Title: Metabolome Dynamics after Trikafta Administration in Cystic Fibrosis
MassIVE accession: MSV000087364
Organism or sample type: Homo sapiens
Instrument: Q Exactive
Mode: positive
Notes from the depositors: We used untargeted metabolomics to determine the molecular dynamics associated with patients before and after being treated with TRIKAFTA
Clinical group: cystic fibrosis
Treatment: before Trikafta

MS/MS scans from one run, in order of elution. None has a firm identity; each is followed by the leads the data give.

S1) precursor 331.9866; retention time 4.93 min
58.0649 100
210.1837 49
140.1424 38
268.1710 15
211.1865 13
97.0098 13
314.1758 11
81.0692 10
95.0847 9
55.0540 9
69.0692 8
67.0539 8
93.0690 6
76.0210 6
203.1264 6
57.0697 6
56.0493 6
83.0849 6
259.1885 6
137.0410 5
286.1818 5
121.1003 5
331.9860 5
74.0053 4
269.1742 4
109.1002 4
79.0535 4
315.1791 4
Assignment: By mass alone: 121.1003 C9H13+, 95.0847 C7H11+, 93.0690 C7H9+, 83.0849 C6H11+, 81.0692 C6H9+, 69.0692 C5H9+, 67.0539 C5H7+, 58.0649 C3H8N+, 57.0697 C4H9+, 56.0493 C3H6N+, 55.0540 C4H7+.

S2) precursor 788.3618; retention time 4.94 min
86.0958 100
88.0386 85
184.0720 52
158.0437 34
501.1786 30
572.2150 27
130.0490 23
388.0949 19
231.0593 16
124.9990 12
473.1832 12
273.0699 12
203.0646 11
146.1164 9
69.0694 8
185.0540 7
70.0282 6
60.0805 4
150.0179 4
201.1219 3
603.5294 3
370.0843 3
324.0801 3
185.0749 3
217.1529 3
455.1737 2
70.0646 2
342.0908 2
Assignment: By mass alone: 130.0490 C5H8NO3+, 88.0386 C3H6NO2+, 86.0958 C5H12N+, 70.0282 C3H4NO+, 69.0694 C5H9+.

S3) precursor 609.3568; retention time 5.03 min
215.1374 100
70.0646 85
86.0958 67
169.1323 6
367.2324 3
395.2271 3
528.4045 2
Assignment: C29H49N6O8+; most likely C29H48N6O8 as [M+H]+. No structure assigned. Estimated probability 0.80.
Assigned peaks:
- 70.0646 C4H8N+
- 86.0958 C5H12N+
- 169.1323 C9H17N2O+
- 215.1374 C10H19N2O3+

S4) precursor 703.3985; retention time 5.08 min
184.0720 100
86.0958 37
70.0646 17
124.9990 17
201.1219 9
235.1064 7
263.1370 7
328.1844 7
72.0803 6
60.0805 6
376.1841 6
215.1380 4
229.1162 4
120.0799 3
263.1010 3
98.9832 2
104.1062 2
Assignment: By mass alone: 86.0958 C5H12N+, 72.0803 C4H10N+, 70.0646 C4H8N+, 60.0805 C3H10N+. Commonly read as 70.0646 (proline immonium), though other structures fit.

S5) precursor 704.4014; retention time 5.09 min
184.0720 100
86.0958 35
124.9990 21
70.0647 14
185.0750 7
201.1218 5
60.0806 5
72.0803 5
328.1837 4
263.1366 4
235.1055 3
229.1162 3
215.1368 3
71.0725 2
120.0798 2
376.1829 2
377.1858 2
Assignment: By mass alone: 86.0958 C5H12N+, 72.0803 C4H10N+, 70.0647 C4H8N+, 60.0806 C3H10N+.

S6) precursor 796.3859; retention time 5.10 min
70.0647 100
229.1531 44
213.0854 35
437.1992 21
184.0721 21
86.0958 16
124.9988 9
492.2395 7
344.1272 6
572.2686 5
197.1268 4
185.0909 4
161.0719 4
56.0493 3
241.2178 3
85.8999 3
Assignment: By mass alone: 86.0958 C5H12N+, 70.0647 C4H8N+. Commonly read as 70.0647 (proline immonium), though other structures fit.

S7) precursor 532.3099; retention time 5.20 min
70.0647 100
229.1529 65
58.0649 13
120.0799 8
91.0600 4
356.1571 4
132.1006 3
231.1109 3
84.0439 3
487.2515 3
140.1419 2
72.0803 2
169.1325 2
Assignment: By mass alone: 120.0799 C8H10N+, 70.0647 C4H8N+, 58.0649 C3H8N+. Commonly read as 70.0647 (proline immonium), though other structures fit.

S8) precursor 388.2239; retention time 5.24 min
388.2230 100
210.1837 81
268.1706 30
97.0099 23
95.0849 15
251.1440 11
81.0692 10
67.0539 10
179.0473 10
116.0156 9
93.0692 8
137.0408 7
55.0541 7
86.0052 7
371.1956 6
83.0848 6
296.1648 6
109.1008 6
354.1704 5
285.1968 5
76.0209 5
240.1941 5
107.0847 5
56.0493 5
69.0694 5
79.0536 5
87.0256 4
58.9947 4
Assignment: Ranked ion formulas (unconfirmed): C18H34N3O4S+, score 0.82. Top candidate: [M+H]+ of C18H33N3O4S. Assuming C18H34N3O4S+: fragments: 371.1956 C18H31N2O4S+, 296.1648 C16H26NO2S+, 285.1968 C15H29N2OS+, 268.1706 C15H26NOS+, 251.1440 C15H23OS+, 240.1941 C14H26NO2+, 210.1837 C13H24NO+, 137.0408 C8H9S+, 116.0156 C4H6NOS+, 109.1008 C8H13+, 107.0847 C8H11+, 97.0099 C5H5S+, 95.0849 C7H11+, 93.0692 C7H9+, 87.0256 C4H7S+, 86.0052 C3H4NS+, 83.0848 C6H11+, 81.0692 C6H9+, 79.0536 C6H7+, 76.0209 C2H6NS+, 69.0694 C5H9+, 67.0539 C5H7+, 58.9947 C2H3S+, 56.0493 C3H6N+, 55.0541 C4H7+.
